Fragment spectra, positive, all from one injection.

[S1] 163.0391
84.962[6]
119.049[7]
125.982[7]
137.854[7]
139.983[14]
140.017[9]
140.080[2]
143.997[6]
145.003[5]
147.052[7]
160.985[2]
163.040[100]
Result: Ion formula probably C9H7O3+. It comes off at 2.1 min.

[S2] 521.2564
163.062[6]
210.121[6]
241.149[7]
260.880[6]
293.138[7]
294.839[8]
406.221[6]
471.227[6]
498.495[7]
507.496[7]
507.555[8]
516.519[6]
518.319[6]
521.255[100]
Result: Ion formula probably C22H42NaO12+. Another ion of the same compound would help confirm this. It comes off at 2.6 min.

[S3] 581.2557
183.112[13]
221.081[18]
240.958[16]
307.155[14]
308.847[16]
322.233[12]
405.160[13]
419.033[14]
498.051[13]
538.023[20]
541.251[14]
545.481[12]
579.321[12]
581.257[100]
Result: Ion formula probably C24H46KO13+. Another ion of the same compound would help confirm this. It comes off at 2.8 min.

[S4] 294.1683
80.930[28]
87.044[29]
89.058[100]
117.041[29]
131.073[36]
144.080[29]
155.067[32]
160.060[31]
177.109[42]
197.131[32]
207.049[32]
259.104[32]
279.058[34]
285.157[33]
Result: Ion formula probably C14H25NNaO4+. Another ion of the same compound would help confirm this. Some main peaks are unassigned, so the spectrum may be mixed. It comes off at 2.9 min.

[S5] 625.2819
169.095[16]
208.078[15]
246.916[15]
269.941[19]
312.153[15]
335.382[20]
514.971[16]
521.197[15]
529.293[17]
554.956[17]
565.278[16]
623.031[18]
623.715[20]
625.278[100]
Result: Ion formula probably C26H50KO14+. Another ion of the same compound would help confirm this. Some main peaks are unassigned, so the spectrum may be mixed. It comes off at 2.9 min.

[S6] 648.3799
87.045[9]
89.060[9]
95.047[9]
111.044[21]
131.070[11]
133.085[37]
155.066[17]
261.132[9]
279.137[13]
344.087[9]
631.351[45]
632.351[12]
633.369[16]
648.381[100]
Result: Tentative formulas, best first: C34H54N3O9+, score 0.09. Mass differences fit NH3 to 631.351. Low-mass fragments fit 89.060 C4H9O2+, 87.045 C4H7O2+. Commonly read as 89.060 (polyethylene glycol unit), though other structures fit. It comes off at 2.9 min.

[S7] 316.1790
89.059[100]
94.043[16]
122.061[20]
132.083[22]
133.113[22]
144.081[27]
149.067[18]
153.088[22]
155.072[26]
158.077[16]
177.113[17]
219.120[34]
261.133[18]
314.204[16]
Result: Low-mass fragments fit 144.081 C10H10N+, 89.059 C4H9O2+. Commonly read as 89.059 (polyethylene glycol unit), though other structures fit. It comes off at 2.9 min.

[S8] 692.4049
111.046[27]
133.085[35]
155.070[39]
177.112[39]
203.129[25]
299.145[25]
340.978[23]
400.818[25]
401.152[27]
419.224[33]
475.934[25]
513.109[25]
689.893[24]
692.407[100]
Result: Ion formula C30H62NO16+; adduct and structure open. A better scan would help confirm this. It comes off at 3.0 min.

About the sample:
Organism or sample type: Homo sapiens
Mass spectrometer: maXis
Material: skin swab, Arm
Time: week 0
Treatment: personal products before study
Method: C18 positive ESI, maXis Q-TOF
Clinical group: healthy
Data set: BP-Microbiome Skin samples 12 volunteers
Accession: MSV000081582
